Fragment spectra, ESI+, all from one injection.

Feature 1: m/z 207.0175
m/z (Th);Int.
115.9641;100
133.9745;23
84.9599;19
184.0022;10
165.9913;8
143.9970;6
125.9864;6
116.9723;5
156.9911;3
Reads as inorganic or metal-containing ion. Confidence 0.80. Eluted at 6.9 min.

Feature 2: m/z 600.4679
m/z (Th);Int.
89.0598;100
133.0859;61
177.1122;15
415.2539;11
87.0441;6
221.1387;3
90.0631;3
Likely Polidocanol, CCCCCCCCCCCCOCCOCCOCCOCCOCCOCCOCCOCCOCCO or a close isomer (C30H62O10, [M+NH4]+). Confidence 0.86. Eluted at 6.9 min.
Peak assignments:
415.2539 C18H39O10+
177.1122 C8H17O4+
133.0859 C6H13O3+
89.0598 C4H9O2+
87.0441 C4H7O2+
Chance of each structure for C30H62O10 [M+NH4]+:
Polidocanol, CCCCCCCCCCCCOCCOCCOCCOCCOCCOCCOCCOCCOCCO, p=0.86
something else, p=0.14

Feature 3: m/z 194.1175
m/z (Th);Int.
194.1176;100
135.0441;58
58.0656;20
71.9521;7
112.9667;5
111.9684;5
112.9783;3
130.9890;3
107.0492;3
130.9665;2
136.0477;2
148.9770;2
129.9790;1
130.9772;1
Ion C11H16NO2+, likely [M]+ of C11H16NO2; structure open. Confidence 0.80. Eluted at 6.8 min.
Peak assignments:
194.1176 C11H16NO2+ (precursor)
135.0441 C8H7O2+ (C3H9N lost)
107.0492 C7H7O+ (C4H9NO lost)
58.0656 C3H8N+
Chance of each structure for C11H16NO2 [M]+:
(4-carboxyphenyl)methyl-trimethylazanium, C[N+](C)(C)Cc1ccc(C(=O)O)cc1, p=0.48
(3-carboxyphenyl)methyl-trimethylazanium, C[N+](C)(C)Cc1cccc(C(=O)O)c1, p=0.03
something else, p=0.49

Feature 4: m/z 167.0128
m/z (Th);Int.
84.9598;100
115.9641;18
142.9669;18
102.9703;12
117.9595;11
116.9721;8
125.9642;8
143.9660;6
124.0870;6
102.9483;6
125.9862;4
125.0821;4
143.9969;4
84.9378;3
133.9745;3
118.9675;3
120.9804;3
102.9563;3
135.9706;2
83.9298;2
Reads as inorganic or metal-containing ion. Confidence 0.80. Eluted at 6.9 min.

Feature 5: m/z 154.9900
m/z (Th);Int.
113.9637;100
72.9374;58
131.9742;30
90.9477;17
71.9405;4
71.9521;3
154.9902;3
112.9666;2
Reads as inorganic or metal-containing ion. Confidence 0.80. Eluted at 6.9 min.

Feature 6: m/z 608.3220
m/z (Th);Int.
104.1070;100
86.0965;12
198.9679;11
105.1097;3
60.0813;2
Best ion formula, uncertain: C28H51NO11P+. A better scan would help confirm this. Confidence 0.68. Eluted at 6.8 min.
Peak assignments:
104.1070 C5H14NO+
86.0965 C5H12N+
Chance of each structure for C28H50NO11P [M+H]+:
2-(prostaglandin G2)-glycero-3-phosphocholine, CCCCCC(C=CC1C2CC(OO2)C1CC=CCCCC(=O)OC(CO)COP(=O)([O-])OCC[N+](C)(C)C)OO, p=0.23
CCCCCC(O)C=CC1C(O)CC(O)C1CC=CCC(=O)OCC(COP(=O)([O-])OCC[N+](C)(C)C)OC(C)=O, p=0.05
CCCCCC(O)C=CC1C(O)CC(O)C1CC=CCC(=O)OC(COC(C)=O)COP(=O)([O-])OCC[N+](C)(C)C, p=0.03
something else, p=0.69

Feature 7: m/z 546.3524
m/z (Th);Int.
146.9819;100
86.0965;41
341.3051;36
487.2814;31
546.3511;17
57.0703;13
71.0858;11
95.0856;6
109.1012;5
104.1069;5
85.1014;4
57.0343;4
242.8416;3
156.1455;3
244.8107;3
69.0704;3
Ion C26H54NNaO7P+, likely [M+Na]+ of C26H54NO7P; structure open. Likely class: Glycerophospholipids. Confidence 0.99. Eluted at 6.7 min.
Peak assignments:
546.3511 C26H54NNaO7P+ (precursor)
487.2814 C23H45NaO7P+ (C3H9N lost)
341.3051 C21H41O3+
146.9819 C2H5NaO4P+
109.1012 C8H13+
104.1069 C5H14NO+
95.0856 C7H11+
86.0965 C5H12N+
85.1014 C6H13+
71.0858 C5H11+
57.0703 C4H9+

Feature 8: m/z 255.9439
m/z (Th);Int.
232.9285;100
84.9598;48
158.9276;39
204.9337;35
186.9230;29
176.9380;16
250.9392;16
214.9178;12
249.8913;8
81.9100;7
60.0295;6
Reads as inorganic or metal-containing ion. Confidence 0.80. Eluted at 6.8 min.

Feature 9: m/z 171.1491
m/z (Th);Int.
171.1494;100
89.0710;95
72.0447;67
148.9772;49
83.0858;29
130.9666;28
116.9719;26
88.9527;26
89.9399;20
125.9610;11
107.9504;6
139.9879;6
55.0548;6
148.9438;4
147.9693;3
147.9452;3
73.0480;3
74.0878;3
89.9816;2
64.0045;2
Tentatively 3-Cyclohexyl-1,1-dimethylurea, CN(C)C(=O)NC1CCCCC1 (C9H18N2O, [M+H]+). Confidence 0.56. Eluted at 6.8 min.
Peak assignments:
171.1494 C9H19N2O+ (precursor)
89.0710 C3H9N2O+ (C6H10 lost)
83.0858 C6H11+ (C3H8N2O lost)
72.0447 C3H6NO+ (C6H13N lost)
55.0548 C4H7+
Chance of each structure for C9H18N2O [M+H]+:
3-Cyclohexyl-1,1-dimethylurea, CN(C)C(=O)NC1CCCCC1, p=0.56
something else, p=0.44

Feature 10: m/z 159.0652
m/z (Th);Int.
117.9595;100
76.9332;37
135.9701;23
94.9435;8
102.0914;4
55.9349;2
Reads as inorganic or metal-containing ion. Confidence 0.80. Eluted at 6.9 min.

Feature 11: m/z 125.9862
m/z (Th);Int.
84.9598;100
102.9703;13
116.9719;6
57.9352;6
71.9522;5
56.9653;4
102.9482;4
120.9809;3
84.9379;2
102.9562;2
Reads as inorganic or metal-containing ion. Confidence 0.80. Eluted at 6.8 min.

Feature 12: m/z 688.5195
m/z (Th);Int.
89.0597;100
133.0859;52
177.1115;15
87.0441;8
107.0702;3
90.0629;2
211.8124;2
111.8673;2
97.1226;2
Ion C34H74NO12+, likely [M+NH4]+ of C34H70O12; structure open. Likely class: Organooxygen compounds. Confidence 0.87. Eluted at 6.9 min.
Peak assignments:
177.1115 C8H17O4+
133.0859 C6H13O3+
89.0597 C4H9O2+
87.0441 C4H7O2+
Chance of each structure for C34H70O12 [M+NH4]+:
CCCCCCCCCCCCOCCOCCOCCOCCOCCOCCOCCOCCOCCOCCOCCO, p=0.36
CCCCCCCCCCC(C)OCCOCCOCCOCCOCCOCCOCCOCCOCCOCCOCCO (in silico), p=0.04
something else, p=0.60

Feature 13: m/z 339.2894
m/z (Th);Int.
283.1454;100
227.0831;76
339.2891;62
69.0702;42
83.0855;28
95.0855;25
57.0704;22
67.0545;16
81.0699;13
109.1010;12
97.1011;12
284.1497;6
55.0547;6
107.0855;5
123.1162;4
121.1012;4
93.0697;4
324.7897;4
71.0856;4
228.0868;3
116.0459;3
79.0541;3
The ion is C21H39O3+. Eluted at 6.8 min.

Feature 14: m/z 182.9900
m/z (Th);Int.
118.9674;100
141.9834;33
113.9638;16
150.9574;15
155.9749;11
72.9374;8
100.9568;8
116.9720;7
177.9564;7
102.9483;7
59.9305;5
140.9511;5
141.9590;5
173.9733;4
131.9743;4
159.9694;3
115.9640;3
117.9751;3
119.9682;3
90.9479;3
Reads as inorganic or metal-containing ion. Confidence 0.80. Eluted at 6.9 min.

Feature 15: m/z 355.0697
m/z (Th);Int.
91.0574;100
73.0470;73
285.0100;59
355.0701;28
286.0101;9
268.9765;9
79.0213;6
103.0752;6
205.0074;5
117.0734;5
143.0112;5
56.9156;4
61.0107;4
Reads as siloxane background ion. Confidence 0.95. Eluted at 6.8 min.

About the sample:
Species: Mus musculus
MS platform: Q Exactive
Study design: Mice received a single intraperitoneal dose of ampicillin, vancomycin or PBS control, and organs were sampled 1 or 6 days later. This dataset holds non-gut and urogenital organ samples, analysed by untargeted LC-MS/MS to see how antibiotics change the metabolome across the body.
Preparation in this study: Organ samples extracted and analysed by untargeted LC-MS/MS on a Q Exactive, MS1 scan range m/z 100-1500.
Run details: material: brain; sex: female
Study: ABX 3D Mouse Plates 22-28
